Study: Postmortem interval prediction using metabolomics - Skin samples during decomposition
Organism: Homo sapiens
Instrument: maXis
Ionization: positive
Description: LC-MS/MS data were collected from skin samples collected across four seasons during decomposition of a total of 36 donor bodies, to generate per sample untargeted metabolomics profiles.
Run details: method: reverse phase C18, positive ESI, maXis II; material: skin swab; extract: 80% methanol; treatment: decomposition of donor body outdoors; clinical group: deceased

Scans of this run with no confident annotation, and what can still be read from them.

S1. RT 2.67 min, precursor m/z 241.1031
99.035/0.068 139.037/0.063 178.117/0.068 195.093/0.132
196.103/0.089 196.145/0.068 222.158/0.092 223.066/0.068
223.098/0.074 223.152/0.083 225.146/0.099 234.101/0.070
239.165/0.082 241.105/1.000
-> Ion formula probably C10H18NaO5+. Another ion of the same compound would help confirm this.

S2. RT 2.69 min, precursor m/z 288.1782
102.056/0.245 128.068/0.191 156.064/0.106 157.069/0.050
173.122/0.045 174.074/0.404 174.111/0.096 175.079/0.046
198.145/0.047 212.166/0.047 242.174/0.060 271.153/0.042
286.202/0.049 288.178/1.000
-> Ion C14H26NO5+, likely [M+H]+ of C14H25NO5; structure open. Class: Carboxylic acids and derivatives. A better scan would help confirm this.
Fragment ions: 288.178 C14H26NO5+ precursor | 271.153 C14H23O5+ (loss of NH3) | 242.174 C13H24NO3+ (loss of CH2O2) | 212.166 C12H22NO2+ (loss of C2H4O3) | 174.111 C8H16NO3+ | 174.074 C7H12NO4+ | 102.056 C4H8NO2+

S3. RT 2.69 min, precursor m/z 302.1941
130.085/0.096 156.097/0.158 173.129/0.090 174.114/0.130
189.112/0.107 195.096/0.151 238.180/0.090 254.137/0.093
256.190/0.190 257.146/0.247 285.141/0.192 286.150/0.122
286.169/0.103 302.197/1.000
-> Ion formula probably C15H28NO5+. A better scan would help confirm this.

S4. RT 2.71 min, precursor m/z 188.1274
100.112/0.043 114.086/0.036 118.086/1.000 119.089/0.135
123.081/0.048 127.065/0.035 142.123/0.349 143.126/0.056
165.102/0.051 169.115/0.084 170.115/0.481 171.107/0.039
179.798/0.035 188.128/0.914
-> Ion C9H18NO3+, likely [M+H]+ of C9H17NO3; structure open. Class: Carboxylic acids and derivatives. A better scan would help confirm this.
Fragment ions: 188.128 C9H18NO3+ precursor | 142.123 C8H16NO+ (loss of CH2O2) | 123.081 C8H11O+ (loss of CH7NO2) | 118.086 C5H12NO2+ (loss of C4H6O) | 100.112 C6H14N+ (loss of C3H4O3)

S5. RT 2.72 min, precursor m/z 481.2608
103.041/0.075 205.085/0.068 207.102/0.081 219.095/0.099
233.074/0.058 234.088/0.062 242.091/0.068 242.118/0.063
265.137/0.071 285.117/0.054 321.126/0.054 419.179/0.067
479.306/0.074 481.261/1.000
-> Ion formula probably C20H42NaO11+. Another ion of the same compound would help confirm this.

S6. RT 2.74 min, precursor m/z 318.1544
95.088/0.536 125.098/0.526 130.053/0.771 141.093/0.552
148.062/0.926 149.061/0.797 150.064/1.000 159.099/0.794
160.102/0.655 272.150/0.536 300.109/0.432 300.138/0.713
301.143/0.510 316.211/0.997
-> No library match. No confident formula. Precursor loses CH2O2 to 272.150. Small ions: 125.098 C8H13O+.

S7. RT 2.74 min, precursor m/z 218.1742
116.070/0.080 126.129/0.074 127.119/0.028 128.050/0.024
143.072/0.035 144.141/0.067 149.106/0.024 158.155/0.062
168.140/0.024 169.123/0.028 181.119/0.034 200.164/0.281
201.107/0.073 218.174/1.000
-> Ion formula probably C11H24NO3+.
Fragment ions: 218.174 C11H24NO3+ precursor | 200.164 C11H22NO2+ (loss of H2O) | 169.123 C10H17O2+ (loss of CH7NO) | 168.140 C10H18NO+ (loss of CH6O2) | 158.155 C9H20NO+ (loss of C2H4O2) | 126.129 C8H16N+ (loss of C3H8O3) | 116.070 C5H10NO2+

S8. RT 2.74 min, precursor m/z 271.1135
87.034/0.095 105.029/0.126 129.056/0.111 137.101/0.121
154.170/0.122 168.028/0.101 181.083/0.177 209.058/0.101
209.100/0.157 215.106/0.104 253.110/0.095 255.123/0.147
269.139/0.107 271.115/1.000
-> Ion formula probably C11H20NaO6+. Another ion of the same compound would help confirm this.

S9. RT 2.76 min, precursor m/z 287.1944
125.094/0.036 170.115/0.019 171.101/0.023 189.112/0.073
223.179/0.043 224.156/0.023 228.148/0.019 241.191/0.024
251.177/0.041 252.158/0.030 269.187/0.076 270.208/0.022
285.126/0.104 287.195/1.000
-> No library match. No confident formula. Precursor loses H2O to 269.187, H2O + NH3 to 252.158, CH2O2 to 241.191, CH2O2 + H2O to 223.179.

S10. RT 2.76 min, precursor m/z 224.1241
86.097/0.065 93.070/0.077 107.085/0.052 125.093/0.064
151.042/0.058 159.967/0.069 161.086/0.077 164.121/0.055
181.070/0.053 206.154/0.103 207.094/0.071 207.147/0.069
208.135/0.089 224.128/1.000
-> The ion is C10H19NNaO3+. Another ion of the same compound would help confirm this.

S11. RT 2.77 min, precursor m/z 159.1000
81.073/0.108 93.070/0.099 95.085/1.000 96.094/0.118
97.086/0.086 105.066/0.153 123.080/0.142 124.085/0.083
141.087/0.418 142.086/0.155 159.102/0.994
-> Ion formula probably C8H15O3+.
Fragment ions: 159.102 C8H15O3+ precursor | 123.080 C8H11O+ (loss of 2 H2O) | 95.085 C7H11+ (loss of CH2O2 + H2O) | 93.070 C7H9+ (loss of CH6O3)

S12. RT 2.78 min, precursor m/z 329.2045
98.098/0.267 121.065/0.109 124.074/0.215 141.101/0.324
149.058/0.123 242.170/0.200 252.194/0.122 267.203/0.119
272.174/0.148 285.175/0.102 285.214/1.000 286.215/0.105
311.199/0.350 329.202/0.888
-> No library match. No confident formula. Precursor loses CO2 to 285.214. Small ions: 98.098 C6H12N+.

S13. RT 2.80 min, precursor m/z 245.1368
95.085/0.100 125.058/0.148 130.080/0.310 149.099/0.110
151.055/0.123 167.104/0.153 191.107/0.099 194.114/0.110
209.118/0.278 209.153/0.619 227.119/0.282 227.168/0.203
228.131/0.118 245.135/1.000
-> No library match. No confident formula. Precursor loses 2 H2O to 209.118, 3 H2O to 191.107.

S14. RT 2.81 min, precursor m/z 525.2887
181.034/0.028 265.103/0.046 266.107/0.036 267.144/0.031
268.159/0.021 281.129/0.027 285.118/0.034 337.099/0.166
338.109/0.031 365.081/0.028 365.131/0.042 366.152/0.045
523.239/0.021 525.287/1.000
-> Ion formula probably C22H46NaO12+. Another ion of the same compound would help confirm this.

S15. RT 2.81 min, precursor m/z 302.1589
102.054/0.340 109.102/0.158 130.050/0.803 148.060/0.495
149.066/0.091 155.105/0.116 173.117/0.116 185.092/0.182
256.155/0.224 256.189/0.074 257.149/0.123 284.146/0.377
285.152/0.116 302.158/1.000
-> Ion C14H24NO6+, likely [M+H]+ of C14H23NO6; structure open. Class: Carboxylic acids and derivatives.
Fragment ions: 302.158 C14H24NO6+ precursor | 256.155 C13H22NO4+ (loss of CH2O2) | 173.117 C9H17O3+ | 155.105 C9H15O2+ | 148.060 C5H10NO4+ | 130.050 C5H8NO3+ | 109.102 C8H13+ | 102.054 C4H8NO2+
Structure candidates for C14H23NO6 [M+H]+, most likely first: CC(=O)CCCCCCC(=O)NC(CCC(=O)O)C(=O)O (in silico) 11% | something else 89%

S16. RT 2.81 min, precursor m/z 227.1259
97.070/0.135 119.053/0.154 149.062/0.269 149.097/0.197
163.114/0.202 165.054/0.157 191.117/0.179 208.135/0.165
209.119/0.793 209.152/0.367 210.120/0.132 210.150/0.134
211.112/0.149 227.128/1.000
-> Ion formula probably C12H19O4+.

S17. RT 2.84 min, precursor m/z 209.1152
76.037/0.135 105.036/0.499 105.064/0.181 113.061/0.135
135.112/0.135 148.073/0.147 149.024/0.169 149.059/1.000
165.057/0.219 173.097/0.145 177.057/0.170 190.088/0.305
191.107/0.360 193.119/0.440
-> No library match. No confident formula. Small ions: 113.061 C6H9O2+.

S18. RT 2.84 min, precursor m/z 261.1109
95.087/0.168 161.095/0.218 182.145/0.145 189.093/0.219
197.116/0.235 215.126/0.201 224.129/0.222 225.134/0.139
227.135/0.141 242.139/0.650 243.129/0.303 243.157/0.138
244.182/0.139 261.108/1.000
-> Ion formula probably C13H18NaO4+. Another ion of the same compound would help confirm this.

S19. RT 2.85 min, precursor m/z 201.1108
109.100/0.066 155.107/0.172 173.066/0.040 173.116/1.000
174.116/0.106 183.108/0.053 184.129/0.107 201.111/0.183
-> The ion is C10H17O4+. A better scan would help confirm this.
Fragment ions: 201.111 C10H17O4+ precursor | 173.116 C9H17O3+ (loss of CO) | 155.107 C9H15O2+ (loss of CH2O2) | 109.100 C8H13+ (loss of C2H4O4)
Structure candidates for C10H16O4 [M+H]+, most likely first: Camphoric acid, CC1(C(=O)O)CCC(C(=O)O)C1(C)C 17% | 1,4-dimethylcyclohexane-1,2-dicarboxylic acid, CC1CCC(C)(C(=O)O)C(C(=O)O)C1 6% | 1,3-dimethylcyclohexane-1,4-dicarboxylic acid, CC1CC(C)(C(=O)O)CCC1C(=O)O 3% | something else 74%

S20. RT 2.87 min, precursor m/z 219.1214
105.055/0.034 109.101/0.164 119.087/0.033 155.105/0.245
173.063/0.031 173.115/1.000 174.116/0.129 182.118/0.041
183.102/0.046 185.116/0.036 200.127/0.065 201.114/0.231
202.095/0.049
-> The ion is C10H19O5+. A better scan would help confirm this.

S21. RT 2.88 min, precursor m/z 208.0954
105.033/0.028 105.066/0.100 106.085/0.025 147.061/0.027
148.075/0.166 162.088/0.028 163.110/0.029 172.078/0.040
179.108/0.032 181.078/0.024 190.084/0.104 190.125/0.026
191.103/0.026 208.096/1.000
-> Ion formula probably C11H14NO3+.

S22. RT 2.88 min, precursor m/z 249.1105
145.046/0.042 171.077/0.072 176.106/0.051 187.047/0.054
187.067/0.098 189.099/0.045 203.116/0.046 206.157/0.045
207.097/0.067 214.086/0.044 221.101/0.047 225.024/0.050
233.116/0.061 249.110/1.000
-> Ion formula probably C14H17O4+. A better scan would help confirm this.

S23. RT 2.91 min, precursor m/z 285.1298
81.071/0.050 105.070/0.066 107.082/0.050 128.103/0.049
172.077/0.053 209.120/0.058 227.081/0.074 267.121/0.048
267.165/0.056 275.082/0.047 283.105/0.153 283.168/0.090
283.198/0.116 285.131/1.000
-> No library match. No confident formula. Precursor loses H2O to 267.121. Small ions: 81.071 C6H9+.

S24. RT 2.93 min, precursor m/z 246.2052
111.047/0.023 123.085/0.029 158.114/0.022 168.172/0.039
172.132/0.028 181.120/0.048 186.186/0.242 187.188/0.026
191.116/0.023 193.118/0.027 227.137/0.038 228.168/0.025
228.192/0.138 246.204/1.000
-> The ion is C13H28NO3+.

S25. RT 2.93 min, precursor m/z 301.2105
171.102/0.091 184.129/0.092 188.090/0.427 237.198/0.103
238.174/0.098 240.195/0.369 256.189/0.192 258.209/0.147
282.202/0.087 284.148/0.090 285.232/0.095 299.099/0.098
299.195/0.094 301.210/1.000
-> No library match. No confident formula. Precursor loses CH3NO to 256.189, CH2O2 + H2O to 237.198.

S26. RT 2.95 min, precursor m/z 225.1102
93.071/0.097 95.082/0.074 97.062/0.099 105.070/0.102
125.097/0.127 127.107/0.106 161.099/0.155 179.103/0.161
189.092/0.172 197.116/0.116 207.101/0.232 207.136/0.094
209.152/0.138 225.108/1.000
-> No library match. No confident formula. Precursor loses H2O to 207.101, CO to 197.116. Small ions: 105.070 C8H9+.

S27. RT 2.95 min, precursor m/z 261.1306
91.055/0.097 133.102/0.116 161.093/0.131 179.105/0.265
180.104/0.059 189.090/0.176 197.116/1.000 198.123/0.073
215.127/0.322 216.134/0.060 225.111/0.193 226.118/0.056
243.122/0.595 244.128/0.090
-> Ion formula probably C12H21O6+.
Fragment ions: 243.122 C12H19O5+ (loss of H2O) | 225.111 C12H17O4+ (loss of 2 H2O) | 215.127 C11H19O4+ (loss of CH2O2) | 197.116 C11H17O3+ (loss of CH2O2 + H2O) | 189.090 C12H13O2+ (loss of H8O4) | 179.105 C11H15O2+ (loss of CH6O4) | 133.102 C10H13+ | 91.055 C7H7+

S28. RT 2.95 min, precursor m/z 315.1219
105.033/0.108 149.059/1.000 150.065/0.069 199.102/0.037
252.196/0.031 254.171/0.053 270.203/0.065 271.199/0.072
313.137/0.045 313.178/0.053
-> [M+H]+ of C18H18O5, probably Diethylene glycol dibenzoate, O=C(OCCOCCOC(=O)c1ccccc1)c1ccccc1. A better scan would help confirm this.
Fragment ions: 149.059 C9H9O2+ | 105.033 C7H5O+ benzoyl
Structure candidates for C18H18O5 [M+H]+, most likely first: Diethylene glycol dibenzoate, O=C(OCCOCCOC(=O)c1ccccc1)c1ccccc1 86% | something else 14%

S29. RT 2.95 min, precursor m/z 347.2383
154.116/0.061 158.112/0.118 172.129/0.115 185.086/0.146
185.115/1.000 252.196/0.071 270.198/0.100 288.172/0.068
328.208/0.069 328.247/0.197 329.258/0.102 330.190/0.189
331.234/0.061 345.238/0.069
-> The ion is C16H36NaO6+. A better scan would help confirm this.
Fragment ions: 185.115 C8H18NaO3+
